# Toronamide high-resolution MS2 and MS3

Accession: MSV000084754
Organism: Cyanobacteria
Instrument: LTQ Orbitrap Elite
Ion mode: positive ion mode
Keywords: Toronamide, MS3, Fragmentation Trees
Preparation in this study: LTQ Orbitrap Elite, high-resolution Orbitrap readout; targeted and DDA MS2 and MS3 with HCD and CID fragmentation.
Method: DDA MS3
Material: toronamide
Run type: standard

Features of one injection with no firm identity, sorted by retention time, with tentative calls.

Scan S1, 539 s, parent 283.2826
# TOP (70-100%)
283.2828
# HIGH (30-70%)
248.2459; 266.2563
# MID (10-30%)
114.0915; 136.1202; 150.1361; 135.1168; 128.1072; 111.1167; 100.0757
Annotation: Composition C18H36NO+; not identified further. What was isolated is the M+1 isotope of that ion.

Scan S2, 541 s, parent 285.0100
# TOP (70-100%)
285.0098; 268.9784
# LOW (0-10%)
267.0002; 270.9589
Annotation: Likely inorganic or metal-containing ion.

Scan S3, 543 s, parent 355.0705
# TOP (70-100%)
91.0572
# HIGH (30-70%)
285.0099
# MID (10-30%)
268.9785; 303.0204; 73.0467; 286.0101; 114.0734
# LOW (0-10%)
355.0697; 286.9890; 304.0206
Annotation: Likely siloxane background ion.

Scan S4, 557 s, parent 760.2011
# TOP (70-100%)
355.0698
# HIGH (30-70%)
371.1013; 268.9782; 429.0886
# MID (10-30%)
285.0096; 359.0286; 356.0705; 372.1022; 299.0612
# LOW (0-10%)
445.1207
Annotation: Likely siloxane background ion.

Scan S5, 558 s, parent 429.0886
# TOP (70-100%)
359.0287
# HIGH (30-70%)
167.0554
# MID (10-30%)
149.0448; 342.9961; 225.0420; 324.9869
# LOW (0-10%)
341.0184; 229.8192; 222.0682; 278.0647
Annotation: Likely siloxane background ion.

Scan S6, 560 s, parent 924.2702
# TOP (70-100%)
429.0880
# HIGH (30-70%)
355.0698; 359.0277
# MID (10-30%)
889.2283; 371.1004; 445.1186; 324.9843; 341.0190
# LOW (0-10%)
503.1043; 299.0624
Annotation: Likely siloxane background ion.

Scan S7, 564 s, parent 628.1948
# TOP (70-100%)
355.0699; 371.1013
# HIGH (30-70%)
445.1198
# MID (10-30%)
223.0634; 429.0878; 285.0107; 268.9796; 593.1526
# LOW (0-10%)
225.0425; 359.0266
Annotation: Likely siloxane background ion.

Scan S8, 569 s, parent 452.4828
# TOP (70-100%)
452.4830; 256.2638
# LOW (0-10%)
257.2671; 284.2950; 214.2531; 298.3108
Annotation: Tentatively N-tetradecylhexadecanamide, CCCCCCCCCCCCCCCC(=O)NCCCCCCCCCCCCCC or a related isomer (C30H61NO, [M+H]+). Class: Fatty Acyls.
Structure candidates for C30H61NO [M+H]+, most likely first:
- N-tetradecylhexadecanamide, CCCCCCCCCCCCCCCC(=O)NCCCCCCCCCCCCCC (0.56)
- N-dodecyloctadecanamide, CCCCCCCCCCCCCCCCCC(=O)NCCCCCCCCCCCC (0.04)
- none of these (0.40)
Peak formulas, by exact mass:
- 452.4830: C30H62NO+ (precursor)
- 298.3108: C19H40NO+ loss of C11H22
- 284.2950: C18H38NO+ loss of C12H24
- 256.2638: C16H34NO+ loss of C14H28
- 214.2531: C14H32N+

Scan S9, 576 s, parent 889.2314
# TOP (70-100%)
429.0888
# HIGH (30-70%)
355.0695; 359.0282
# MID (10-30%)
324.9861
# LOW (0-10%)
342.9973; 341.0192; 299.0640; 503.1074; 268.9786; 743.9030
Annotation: Likely siloxane background ion.

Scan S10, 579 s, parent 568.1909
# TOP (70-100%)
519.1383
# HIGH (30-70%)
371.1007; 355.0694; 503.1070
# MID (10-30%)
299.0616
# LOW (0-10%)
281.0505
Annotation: Likely siloxane background ion. This scan alone may not settle the call.

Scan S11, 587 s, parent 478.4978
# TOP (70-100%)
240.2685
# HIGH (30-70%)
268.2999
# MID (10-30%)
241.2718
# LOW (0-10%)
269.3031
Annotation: Ion C32H64NO+, likely [M+H]+ of C32H63NO; structure open.
Structure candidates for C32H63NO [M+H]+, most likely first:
- N-[(Z)-hexadec-9-enyl]hexadecanamide, CCCCCCC=CCCCCCCCCNC(=O)CCCCCCCCCCCCCCC (0.44)
- N-[(Z)-octadec-9-enyl]tetradecanamide, CCCCCCCCC=CCCCCCCCCNC(=O)CCCCCCCCCCCCC (0.16)
- none of these (0.40)
Peak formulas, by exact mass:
- 268.2999: C18H38N+
- 240.2685: C16H34N+

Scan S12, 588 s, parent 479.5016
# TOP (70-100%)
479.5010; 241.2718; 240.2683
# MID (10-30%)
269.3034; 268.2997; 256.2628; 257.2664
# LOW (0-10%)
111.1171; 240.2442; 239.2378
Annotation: Composition C32H64NO+; not identified further. What was isolated is the M+1 isotope of that ion.

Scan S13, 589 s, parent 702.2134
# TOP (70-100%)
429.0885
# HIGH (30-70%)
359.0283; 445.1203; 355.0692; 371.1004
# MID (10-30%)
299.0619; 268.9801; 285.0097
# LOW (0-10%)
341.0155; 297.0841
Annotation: Likely siloxane background ion.

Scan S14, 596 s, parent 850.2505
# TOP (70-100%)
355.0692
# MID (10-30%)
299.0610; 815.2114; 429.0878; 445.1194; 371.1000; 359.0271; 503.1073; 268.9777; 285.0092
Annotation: Likely siloxane background ion.

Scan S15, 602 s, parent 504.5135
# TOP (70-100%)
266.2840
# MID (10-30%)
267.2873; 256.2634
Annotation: Tentatively N-[(9Z,12Z)-octadeca-9,12-dienyl]hexadecanamide, CCCCCC=CCC=CCCCCCCCCNC(=O)CCCCCCCCCCCCCCC or a related isomer (C34H65NO, [M+H]+).
Structure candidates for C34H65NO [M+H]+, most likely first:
- N-[(9Z,12Z)-octadeca-9,12-dienyl]hexadecanamide, CCCCCC=CCC=CCCCCCCCCNC(=O)CCCCCCCCCCCCCCC (0.65)
- none of these (0.35)
Peak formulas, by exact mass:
- 266.2840: C18H36N+
- 256.2634: C16H34NO+

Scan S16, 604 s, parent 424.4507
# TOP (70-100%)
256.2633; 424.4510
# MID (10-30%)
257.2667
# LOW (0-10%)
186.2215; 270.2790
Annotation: Ion C28H58NO+, likely [M+H]+ of C28H57NO; structure open.
Structure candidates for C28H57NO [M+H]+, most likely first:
- N-dodecylhexadecanamide, CCCCCCCCCCCCCCCC(=O)NCCCCCCCCCCCC (0.46)
- none of these (0.54)
Peak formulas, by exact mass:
- 424.4510: C28H58NO+ (precursor)
- 270.2790: C17H36NO+ loss of C11H22
- 256.2633: C16H34NO+ loss of C12H24
- 186.2215: C12H28N+

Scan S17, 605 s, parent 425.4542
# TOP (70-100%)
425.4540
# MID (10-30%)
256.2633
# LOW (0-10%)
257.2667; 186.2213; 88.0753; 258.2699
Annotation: Ion C28H58NO+, likely [M+H]+ of C28H57NO; structure open. What was isolated is the M+1 isotope of that ion.

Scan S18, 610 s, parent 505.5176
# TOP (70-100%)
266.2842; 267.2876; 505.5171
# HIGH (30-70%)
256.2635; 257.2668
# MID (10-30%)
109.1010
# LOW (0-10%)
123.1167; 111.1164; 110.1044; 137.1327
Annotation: Tentatively N-[(9Z,12Z)-octadeca-9,12-dienyl]hexadecanamide, CCCCCC=CCC=CCCCCCCCCNC(=O)CCCCCCCCCCCCCCC or a related isomer (C34H65NO, [M+H]+). What was isolated is the M+1 isotope of that ion.

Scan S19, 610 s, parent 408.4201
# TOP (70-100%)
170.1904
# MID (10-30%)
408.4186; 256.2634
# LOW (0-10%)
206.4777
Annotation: Composition C27H54NO+; not identified further.
Peak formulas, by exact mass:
- 408.4186: C27H54NO+ (precursor)
- 256.2634: C16H34NO+ loss of C11H20
- 170.1904: C11H24N+

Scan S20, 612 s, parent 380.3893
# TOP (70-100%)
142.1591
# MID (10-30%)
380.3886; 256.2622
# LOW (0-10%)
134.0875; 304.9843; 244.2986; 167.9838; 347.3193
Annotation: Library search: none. Ranked ion formulas (unconfirmed): C25H50NO+, score 0.63. Top candidate: [M+H]+ of C25H49NO. Fragments with one fitting formula: 142.1591 C9H20N+.

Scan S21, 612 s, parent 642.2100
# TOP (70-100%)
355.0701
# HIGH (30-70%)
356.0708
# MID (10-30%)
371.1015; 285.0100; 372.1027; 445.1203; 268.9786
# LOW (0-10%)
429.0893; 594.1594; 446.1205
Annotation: Likely siloxane background ion.

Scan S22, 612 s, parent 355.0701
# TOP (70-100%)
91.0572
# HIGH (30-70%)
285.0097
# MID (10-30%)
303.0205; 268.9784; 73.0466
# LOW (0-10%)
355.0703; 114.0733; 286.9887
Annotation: Likely siloxane background ion.

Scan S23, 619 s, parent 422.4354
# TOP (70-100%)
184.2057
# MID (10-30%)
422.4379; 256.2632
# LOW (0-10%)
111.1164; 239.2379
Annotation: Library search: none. Ranked ion formulas (unconfirmed): C28H56NO+, score 0.71. Top candidate: [M+H]+ of C28H55NO. Under C28H56NO+: peaks explained: 256.2632 C16H34NO+, 184.2057 C12H26N+, 111.1164 C8H15+.

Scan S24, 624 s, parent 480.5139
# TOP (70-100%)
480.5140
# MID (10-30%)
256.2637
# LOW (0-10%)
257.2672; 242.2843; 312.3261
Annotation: Tentatively N-hexadecylhexadecanamide, CCCCCCCCCCCCCCCCNC(=O)CCCCCCCCCCCCCCC or a related isomer (C32H65NO, [M+H]+). Class: Fatty Acyls.
Structure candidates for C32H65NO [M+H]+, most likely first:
- N-hexadecylhexadecanamide, CCCCCCCCCCCCCCCCNC(=O)CCCCCCCCCCCCCCC (0.66)
- N-dodecylicosanamide, CCCCCCCCCCCCCCCCCCCC(=O)NCCCCCCCCCCCC (0.05)
- none of these (0.29)
Peak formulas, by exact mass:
- 480.5140: C32H66NO+ (precursor)
- 312.3261: C20H42NO+ loss of C12H24
- 256.2637: C16H34NO+
- 242.2843: C16H36N+

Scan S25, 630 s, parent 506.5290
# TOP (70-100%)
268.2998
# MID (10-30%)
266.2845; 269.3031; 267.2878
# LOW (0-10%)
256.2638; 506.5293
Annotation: Tentatively N-[(Z)-octadec-9-enyl]hexadecanamide, CCCCCCCCC=CCCCCCCCCNC(=O)CCCCCCCCCCCCCCC or a related isomer (C34H67NO, [M+H]+).
Structure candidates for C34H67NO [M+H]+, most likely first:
- N-[(Z)-octadec-9-enyl]hexadecanamide, CCCCCCCCC=CCCCCCCCCNC(=O)CCCCCCCCCCCCCCC (0.56)
- none of these (0.44)
Peak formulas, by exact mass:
- 506.5293: C34H68NO+ (precursor)
- 268.2998: C18H38N+
- 266.2845: C18H36N+
- 256.2638: C16H34NO+

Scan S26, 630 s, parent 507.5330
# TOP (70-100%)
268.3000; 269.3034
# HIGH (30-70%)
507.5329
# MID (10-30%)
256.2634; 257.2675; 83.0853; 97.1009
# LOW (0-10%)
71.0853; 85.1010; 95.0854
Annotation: Composition C34H68NO+; not identified further. What was isolated is the M+1 isotope of that ion.

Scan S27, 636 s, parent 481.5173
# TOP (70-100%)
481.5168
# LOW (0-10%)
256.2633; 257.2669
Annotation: Tentatively N-hexadecylhexadecanamide, CCCCCCCCCCCCCCCCNC(=O)CCCCCCCCCCCCCCC or a related isomer (C32H65NO, [M+H]+). Class: Fatty Acyls. What was isolated is the M+1 isotope of that ion.

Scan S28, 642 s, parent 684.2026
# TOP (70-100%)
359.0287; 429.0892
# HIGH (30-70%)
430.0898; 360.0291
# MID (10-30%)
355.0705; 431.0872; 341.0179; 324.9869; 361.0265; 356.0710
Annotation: Likely siloxane background ion.

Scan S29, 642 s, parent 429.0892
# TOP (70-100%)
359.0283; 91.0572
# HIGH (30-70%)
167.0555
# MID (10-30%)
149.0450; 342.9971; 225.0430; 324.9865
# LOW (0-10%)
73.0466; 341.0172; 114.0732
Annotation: Likely siloxane background ion.

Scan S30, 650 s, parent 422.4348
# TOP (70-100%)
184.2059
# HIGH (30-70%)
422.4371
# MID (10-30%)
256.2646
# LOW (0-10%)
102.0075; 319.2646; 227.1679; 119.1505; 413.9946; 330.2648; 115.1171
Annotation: Composition C28H56NO+; not identified further. This scan alone may not settle the call.
Peak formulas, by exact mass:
- 422.4371: C28H56NO+ (precursor)
- 184.2059: C12H26N+

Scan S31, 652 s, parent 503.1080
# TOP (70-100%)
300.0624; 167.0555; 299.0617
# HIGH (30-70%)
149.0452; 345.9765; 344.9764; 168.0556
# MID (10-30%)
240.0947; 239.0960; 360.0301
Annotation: Likely siloxane background ion.

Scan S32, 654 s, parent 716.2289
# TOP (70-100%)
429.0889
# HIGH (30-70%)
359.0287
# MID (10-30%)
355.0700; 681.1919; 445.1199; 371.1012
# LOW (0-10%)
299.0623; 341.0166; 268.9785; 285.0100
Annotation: Likely siloxane background ion.

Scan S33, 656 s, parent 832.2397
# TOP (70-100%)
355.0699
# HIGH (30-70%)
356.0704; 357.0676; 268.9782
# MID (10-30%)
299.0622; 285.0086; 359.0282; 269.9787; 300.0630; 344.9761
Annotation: Likely siloxane background ion.

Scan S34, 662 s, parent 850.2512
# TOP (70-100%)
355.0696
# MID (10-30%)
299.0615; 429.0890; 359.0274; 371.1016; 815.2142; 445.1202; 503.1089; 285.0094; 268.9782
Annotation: Likely siloxane background ion.
